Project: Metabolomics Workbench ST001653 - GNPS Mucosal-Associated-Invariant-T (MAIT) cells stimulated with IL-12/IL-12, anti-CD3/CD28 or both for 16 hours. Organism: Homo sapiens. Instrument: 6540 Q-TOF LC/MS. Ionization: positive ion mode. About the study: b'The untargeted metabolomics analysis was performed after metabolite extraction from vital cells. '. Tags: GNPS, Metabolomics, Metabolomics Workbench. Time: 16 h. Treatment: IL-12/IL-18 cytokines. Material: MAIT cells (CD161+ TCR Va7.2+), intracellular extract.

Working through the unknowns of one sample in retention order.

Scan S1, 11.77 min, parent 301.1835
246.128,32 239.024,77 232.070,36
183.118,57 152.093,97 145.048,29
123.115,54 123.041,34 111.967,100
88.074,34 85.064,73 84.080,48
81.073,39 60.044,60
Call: Fragments with one fitting formula: 60.044 C2H6NO+.

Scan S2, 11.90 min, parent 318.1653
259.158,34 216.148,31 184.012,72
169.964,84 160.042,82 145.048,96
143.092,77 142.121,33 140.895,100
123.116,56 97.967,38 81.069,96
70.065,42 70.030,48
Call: Fragments with one fitting formula: 143.092 C5H11N4O+, 81.069 C6H9+, 70.065 C4H8N+. Possible markers: 70.065 (proline immonium).

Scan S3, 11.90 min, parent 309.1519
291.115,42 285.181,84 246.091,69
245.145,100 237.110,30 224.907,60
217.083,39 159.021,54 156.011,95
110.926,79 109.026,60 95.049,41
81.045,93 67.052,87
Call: Fragments with one fitting formula: 81.045 C4H5N2+.

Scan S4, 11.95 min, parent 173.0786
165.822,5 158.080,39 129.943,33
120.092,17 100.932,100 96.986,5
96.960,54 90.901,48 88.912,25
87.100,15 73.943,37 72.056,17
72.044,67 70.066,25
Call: Fragments with one fitting formula: 70.066 C4H8N+. Possible markers: 70.066 (proline immonium).

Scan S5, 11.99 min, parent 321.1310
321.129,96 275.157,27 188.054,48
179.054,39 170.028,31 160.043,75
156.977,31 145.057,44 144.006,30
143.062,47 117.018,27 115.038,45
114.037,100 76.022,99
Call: Unknown.

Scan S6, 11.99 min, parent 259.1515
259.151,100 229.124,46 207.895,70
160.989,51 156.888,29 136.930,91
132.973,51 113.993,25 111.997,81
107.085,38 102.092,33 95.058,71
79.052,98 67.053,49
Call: Fragments with one fitting formula: 107.085 C8H11+, 67.053 C5H7+.

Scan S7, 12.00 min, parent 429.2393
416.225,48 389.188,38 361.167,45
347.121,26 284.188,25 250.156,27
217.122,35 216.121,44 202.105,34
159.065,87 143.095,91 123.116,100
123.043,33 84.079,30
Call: Fragments with one fitting formula: 123.116 C9H15+.

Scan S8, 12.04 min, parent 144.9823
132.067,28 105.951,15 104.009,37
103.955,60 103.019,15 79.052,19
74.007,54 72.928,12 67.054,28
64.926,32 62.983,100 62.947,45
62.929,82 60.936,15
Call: Likely inorganic or metal-containing ion. This scan alone may not settle the call.

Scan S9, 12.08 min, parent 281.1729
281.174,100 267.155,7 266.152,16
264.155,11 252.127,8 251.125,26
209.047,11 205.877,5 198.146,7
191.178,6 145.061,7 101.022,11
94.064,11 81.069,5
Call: Fragments with one fitting formula: 94.064 C6H8N+, 81.069 C6H9+.

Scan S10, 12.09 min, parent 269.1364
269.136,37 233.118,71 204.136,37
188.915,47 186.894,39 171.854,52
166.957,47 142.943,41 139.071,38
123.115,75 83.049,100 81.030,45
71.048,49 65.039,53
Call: Fragments with one fitting formula: 83.049 C5H7O+, 65.039 C5H5+.

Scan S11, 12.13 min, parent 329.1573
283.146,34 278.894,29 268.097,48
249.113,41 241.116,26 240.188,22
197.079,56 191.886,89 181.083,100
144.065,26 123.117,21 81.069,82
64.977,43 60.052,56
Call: Fragments with one fitting formula: 144.065 C6H10NO3+, 123.117 C9H15+, 81.069 C6H9+.

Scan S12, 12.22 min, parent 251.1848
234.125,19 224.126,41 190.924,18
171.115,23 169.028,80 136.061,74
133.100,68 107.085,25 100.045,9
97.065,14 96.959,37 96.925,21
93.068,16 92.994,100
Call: No annotation.

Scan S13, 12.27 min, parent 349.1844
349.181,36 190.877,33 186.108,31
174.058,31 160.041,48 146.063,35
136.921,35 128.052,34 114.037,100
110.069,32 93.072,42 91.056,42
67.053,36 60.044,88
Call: Fragments with one fitting formula: 60.044 C2H6NO+.

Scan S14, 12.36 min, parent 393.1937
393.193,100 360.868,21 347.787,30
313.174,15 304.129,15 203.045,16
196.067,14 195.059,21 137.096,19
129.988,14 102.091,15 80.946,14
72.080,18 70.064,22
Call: Fragments with one fitting formula: 72.080 C4H10N+.

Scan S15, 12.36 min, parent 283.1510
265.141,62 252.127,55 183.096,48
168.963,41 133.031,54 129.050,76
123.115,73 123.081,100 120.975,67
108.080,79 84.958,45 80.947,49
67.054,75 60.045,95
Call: Losses from the precursor: H2O to 265.141. Fragments with one fitting formula: 108.080 C7H10N+, 67.054 C5H7+, 60.045 C2H6NO+.

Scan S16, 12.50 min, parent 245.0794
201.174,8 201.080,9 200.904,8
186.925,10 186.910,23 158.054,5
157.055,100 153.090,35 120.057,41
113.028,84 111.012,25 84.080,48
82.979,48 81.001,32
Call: Fragments with one fitting formula: 84.080 C5H10N+. Possible markers: 84.080 (lysine or pipecolate immonium).

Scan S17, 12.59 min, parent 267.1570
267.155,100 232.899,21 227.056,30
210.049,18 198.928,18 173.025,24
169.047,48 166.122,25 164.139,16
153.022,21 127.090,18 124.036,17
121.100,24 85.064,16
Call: Losses from the precursor: C6H10O4 to 121.100. Fragments with one fitting formula: 164.139 C6H18N3O2+.

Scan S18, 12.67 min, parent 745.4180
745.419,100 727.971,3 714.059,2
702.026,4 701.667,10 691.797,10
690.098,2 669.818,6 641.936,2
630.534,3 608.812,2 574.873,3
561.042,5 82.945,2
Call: The ion is C32H66NaO17+. This ion alone may not settle the call.

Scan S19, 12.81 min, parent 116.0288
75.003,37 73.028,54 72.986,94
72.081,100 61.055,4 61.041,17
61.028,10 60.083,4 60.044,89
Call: Unknown.

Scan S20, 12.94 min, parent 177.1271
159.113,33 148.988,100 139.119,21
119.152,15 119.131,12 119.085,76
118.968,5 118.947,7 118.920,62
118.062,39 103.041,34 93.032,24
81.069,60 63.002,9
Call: Best ion formula, uncertain: C12H17O+. Some main peaks are unassigned, so the spectrum may be mixed.

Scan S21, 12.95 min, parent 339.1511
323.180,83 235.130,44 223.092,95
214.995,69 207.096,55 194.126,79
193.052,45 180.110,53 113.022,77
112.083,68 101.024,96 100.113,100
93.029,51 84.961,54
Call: Fragments with one fitting formula: 100.113 C6H14N+.

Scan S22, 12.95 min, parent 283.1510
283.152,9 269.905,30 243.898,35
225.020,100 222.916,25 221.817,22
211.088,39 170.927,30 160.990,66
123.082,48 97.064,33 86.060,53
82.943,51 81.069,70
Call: Fragments with one fitting formula: 86.060 C4H8NO+, 81.069 C6H9+.

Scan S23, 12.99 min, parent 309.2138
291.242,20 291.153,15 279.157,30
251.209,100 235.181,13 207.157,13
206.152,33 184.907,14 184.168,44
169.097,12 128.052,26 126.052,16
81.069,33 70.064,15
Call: Fragments with one fitting formula: 81.069 C6H9+, 70.064 C4H8N+.

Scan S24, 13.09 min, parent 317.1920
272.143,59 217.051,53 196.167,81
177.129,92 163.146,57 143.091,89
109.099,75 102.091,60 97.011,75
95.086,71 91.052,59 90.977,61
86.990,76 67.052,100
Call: Fragments with one fitting formula: 95.086 C7H11+.

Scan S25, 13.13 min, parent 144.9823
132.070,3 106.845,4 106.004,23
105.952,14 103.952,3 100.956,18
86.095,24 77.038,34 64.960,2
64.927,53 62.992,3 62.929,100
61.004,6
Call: Likely inorganic or metal-containing ion.

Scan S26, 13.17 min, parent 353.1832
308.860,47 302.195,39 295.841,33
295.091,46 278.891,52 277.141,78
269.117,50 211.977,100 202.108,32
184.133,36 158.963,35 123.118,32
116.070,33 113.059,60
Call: Fragments with one fitting formula: 123.118 C9H15+, 116.070 C5H10NO2+.

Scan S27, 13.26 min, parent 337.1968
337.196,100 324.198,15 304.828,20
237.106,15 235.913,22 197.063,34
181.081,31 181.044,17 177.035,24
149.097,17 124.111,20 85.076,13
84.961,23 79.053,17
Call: Fragments with one fitting formula: 149.097 C10H13O+, 85.076 C4H9N2+.

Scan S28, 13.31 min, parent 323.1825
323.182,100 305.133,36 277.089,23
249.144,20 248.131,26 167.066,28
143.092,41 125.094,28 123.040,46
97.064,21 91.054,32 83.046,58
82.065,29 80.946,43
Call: Best ion formula, uncertain: C16H28NaO5+. This ion alone may not settle the call.

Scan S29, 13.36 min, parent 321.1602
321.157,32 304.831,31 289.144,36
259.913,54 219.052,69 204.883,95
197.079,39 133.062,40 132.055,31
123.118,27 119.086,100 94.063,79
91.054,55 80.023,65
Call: Fragments with one fitting formula: 132.055 C7H6N3+, 119.086 C9H11+, 91.054 C7H7+. Possible markers: 91.054 (benzyl or tropylium).
